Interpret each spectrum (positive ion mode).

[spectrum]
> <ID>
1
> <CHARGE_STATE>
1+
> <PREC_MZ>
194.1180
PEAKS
[194.1178,9999] (C11H16NO2+ (precursor));[135.0441,4353] (C8H7O2+);[58.0656,1398] (C3H8N+);[107.0492,199] (C7H7O+);[111.9685,137]
[58.9609,126];[129.9790,122]
Annotation: [M]+ of C11H16NO2; best candidate, uncertain: (4-carboxyphenyl)methyl-trimethylazanium, C[N+](C)(C)Cc1ccc(C(=O)O)cc1. Elutes at 210 s.
Candidates for C11H16NO2 [M]+, with the chance of each: (4-carboxyphenyl)methyl-trimethylazanium, C[N+](C)(C)Cc1ccc(C(=O)O)cc1: 58%; (3-carboxyphenyl)methyl-trimethylazanium, C[N+](C)(C)Cc1cccc(C(=O)O)c1: 6%; not listed: 36%

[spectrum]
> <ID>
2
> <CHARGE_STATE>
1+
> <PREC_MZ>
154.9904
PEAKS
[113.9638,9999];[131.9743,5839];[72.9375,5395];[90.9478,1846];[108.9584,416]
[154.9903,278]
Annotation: Reads as inorganic or metal-containing ion. Elutes at 238 s.

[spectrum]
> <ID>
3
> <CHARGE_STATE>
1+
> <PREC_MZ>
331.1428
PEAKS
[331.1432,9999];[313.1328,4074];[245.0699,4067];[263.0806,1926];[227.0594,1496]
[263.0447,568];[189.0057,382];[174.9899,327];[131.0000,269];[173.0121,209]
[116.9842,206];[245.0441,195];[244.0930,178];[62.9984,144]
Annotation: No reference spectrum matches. Formula: undetermined. Neutral losses: H2O to 313.1328, C5H8 to 263.0806. Elutes at 230 s.

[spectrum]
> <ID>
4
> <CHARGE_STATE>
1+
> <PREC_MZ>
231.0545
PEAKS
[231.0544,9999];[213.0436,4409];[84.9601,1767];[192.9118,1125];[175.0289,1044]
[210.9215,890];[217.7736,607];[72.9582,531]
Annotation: Reads as metal adduct ion. A better scan would help confirm this. Elutes at 213 s.

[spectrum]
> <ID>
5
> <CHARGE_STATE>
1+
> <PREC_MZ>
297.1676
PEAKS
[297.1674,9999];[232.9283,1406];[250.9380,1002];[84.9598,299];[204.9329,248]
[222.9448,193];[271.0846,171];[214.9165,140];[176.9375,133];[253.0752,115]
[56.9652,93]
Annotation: Reads as inorganic or metal-containing ion. Elutes at 237 s.

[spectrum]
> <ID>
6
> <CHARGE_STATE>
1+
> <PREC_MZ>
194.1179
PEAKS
[194.1176,9999] (C11H16NO2+ (precursor));[135.0441,4711] (C8H7O2+);[58.0657,1194] (C3H8N+);[111.9683,263];[107.0492,217] (C7H7O+)
[189.0435,119];[170.9731,105];[129.9792,96]
Annotation: [M]+ of C11H16NO2; best candidate, uncertain: (4-carboxyphenyl)methyl-trimethylazanium, C[N+](C)(C)Cc1ccc(C(=O)O)cc1. Elutes at 241 s.
Candidates for C11H16NO2 [M]+, with the chance of each: (4-carboxyphenyl)methyl-trimethylazanium, C[N+](C)(C)Cc1ccc(C(=O)O)cc1: 58%; (3-carboxyphenyl)methyl-trimethylazanium, C[N+](C)(C)Cc1cccc(C(=O)O)c1: 6%; not listed: 36%

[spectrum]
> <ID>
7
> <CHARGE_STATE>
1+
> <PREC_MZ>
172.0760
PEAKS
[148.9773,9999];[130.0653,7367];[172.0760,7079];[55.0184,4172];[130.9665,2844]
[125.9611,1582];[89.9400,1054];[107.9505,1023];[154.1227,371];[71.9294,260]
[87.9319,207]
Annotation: [M+H-H2O]+ of C11H11NO2; best candidate, uncertain: Indole-3-propionic acid, O=C(O)CCc1c[nH]c2ccccc12. Elutes at 202 s.

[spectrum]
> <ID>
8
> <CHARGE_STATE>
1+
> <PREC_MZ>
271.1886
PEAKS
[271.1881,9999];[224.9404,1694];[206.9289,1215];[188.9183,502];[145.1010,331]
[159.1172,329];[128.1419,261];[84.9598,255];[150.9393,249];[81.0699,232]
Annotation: Reads as inorganic or metal-containing ion. Elutes at 241 s.

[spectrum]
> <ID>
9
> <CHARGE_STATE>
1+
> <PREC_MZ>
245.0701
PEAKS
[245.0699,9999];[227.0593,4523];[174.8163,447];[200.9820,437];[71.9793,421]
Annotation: Reads as metal adduct ion. A better scan would help confirm this. Elutes at 200 s.

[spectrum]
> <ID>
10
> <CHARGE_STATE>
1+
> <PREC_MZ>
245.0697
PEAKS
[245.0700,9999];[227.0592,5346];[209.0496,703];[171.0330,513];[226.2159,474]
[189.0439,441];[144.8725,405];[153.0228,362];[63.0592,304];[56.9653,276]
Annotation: Reads as metal adduct ion. Elutes at 232 s.

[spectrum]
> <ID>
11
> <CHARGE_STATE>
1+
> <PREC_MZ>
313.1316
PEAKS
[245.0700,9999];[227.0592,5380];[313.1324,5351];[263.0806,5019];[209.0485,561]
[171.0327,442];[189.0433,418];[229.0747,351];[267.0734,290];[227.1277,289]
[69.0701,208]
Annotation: Reads as metal adduct ion. Elutes at 231 s.

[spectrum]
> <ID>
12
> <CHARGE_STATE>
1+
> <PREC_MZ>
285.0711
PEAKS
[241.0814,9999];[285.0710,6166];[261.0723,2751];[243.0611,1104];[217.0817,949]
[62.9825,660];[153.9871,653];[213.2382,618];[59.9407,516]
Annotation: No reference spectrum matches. Formula candidates: C14H18ClO2S+, score 0.38; C11H13N2O7+, score 0.18. Neutral losses: C2H2O to 243.0611, CO2 to 241.0814. Elutes at 233 s.

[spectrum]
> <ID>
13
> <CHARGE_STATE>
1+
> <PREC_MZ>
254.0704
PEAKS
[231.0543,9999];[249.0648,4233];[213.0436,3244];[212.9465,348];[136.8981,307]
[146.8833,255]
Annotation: Reads as metal adduct ion. Elutes at 213 s.

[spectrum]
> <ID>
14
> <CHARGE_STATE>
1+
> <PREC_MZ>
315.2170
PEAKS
[315.2169,9999] (C17H31O5+ (precursor));[189.1122,8134] (C9H17O4+);[125.0962,7797] (C8H13O+);[229.1435,6357] (C12H21O4+);[97.1012,5727] (C7H13+)
[69.0702,5170] (C5H9+);[107.0854,2126] (C8H11+);[83.0857,2047] (C6H11+);[67.0546,1925] (C5H7+);[257.1750,1916] (C14H25O4+)
[193.1226,1614];[211.1330,1609] (C12H19O3+);[55.0548,1348] (C4H7+);[135.0806,1071] (C9H11O+)
Annotation: Best ion formula, uncertain: C17H31O5+. Elutes at 243 s.

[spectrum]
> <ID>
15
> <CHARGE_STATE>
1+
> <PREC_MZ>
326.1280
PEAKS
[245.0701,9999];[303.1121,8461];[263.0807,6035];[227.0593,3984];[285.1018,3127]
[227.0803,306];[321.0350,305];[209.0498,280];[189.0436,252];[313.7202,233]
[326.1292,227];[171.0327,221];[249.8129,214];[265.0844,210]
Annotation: Reads as metal adduct ion. Elutes at 200 s.

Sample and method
Organism: Homo sapiens
Instrument: Q Exactive
Time: day 0 of diet
Material: blood serum
Treatment: Rox diet
Clinical group: rheumatoid arthritis
Project: Pilot Data - Human Rheumatoid arthritis
Repository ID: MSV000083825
